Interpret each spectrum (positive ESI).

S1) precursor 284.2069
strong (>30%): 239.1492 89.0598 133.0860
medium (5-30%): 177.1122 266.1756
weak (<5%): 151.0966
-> [M+NH4]+ of C12H26O6; best candidate, uncertain: 3,6,9,12,15-Pentaoxaheptadecan-1-ol, CCOCCOCCOCCOCCOCCO. (p = 0.54). Eluted at 2.5 min.
Ranked candidates for C12H26O6 [M+NH4]+: 3,6,9,12,15-Pentaoxaheptadecan-1-ol, CCOCCOCCOCCOCCOCCO (0.54); other (0.46)
Peak assignments: 239.1492: C10H23O6+ loss of C2H7N; 151.0966: C6H15O4+; 133.0860: C6H13O3+; 89.0598: C4H9O2+

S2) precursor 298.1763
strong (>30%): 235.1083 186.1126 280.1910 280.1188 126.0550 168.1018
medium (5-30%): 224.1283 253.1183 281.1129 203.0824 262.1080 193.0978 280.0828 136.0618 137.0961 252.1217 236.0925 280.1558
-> Ion formula probably C14H24N3O4+. (p = 0.56). Eluted at 2.5 min.
Peak assignments: 253.1183: C12H17N2O4+ loss of C2H7N; 235.1083: C12H15N2O3+ loss of C2H9NO; 224.1283: C12H18NO3+ loss of C2H6N2O; 203.0824: C11H11N2O2+ loss of C3H13NO2; 193.0978: C10H13N2O2+; 186.1126: C9H16NO3+; 168.1018: C9H14NO2+; 137.0961: C9H13O+; 126.0550: C6H8NO2+

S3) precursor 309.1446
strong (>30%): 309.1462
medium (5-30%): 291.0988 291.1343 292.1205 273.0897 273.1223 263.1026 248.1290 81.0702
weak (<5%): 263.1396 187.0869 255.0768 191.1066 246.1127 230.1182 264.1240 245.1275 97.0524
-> Ion formula C15H21N2O5+; adduct and structure open. (p = 0.99). Eluted at 2.6 min.
Peak assignments: 309.1462: C15H21N2O5+ precursor; 291.1343: C15H19N2O4+ loss of H2O; 264.1240: C14H18NO4+ loss of CH3NO; 263.1396: C14H19N2O3+ loss of CH2O2; 263.1026: C13H15N2O4+ loss of C2H6O; 248.1290: C14H18NO3+ loss of CH3NO2; 246.1127: C14H16NO3+ loss of CH5NO2; 230.1182: C14H16NO2+ loss of CH5NO3; 191.1066: C12H15O2+; 187.0869: C11H11N2O+; 81.0702: C6H9+

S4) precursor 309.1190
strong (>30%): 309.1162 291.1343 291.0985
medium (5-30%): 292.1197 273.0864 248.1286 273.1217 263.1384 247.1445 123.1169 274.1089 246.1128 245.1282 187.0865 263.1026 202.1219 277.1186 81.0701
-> Fragments with one fitting formula: 81.0701 C6H9+. Eluted at 2.6 min.

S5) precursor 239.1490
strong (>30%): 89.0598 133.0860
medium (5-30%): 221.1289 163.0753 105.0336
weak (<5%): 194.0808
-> [M+H]+ of C10H22O6; best candidate, uncertain: pentaethylene glycol, OCCOCCOCCOCCOCCO. Likely class: Organooxygen compounds. (p = 0.68). Eluted at 2.6 min.
Ranked candidates for C10H22O6 [M+H]+: pentaethylene glycol, OCCOCCOCCOCCOCCO (0.68); other (0.32)
Peak assignments: 133.0860: C6H13O3+; 105.0336: C7H5O+; 89.0598: C4H9O2+

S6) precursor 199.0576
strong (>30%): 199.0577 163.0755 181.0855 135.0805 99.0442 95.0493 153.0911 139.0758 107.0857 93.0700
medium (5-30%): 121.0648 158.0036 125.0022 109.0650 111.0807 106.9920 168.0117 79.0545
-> Ion formula probably C7H12NaO5+. Another ion of the same compound would help confirm this. Much of the strong signal is not assigned to this ion. Eluted at 2.6 min.

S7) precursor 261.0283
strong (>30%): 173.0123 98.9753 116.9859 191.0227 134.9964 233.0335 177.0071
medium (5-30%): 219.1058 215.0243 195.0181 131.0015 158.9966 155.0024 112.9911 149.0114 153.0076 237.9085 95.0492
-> Probably not a sample metabolite as such: calcium adduct ion, CaC8H13O7+. (p = 0.82). Eluted at 2.6 min.

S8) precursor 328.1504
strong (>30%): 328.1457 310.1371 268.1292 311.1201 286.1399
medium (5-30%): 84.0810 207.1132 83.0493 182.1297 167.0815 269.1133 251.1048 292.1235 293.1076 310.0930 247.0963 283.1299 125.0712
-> Precursor loses C2H2O to 286.1399, CH3NO to 283.1299, C2H4O2 to 268.1292, C8H13NO5 to 125.0712. Fragments with one fitting formula: 167.0815 C8H11N2O2+, 125.0712 C6H9N2O+, 84.0810 C5H10N+, 83.0493 C5H7O+. Eluted at 2.7 min.

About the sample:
Source given for the study: environmental samples
Mass spectrometer: Q Exactive
Setting: coral reef
Material: reef water dissolved organic matter
Study: Moorea2021 Diel PearlJam Recharge
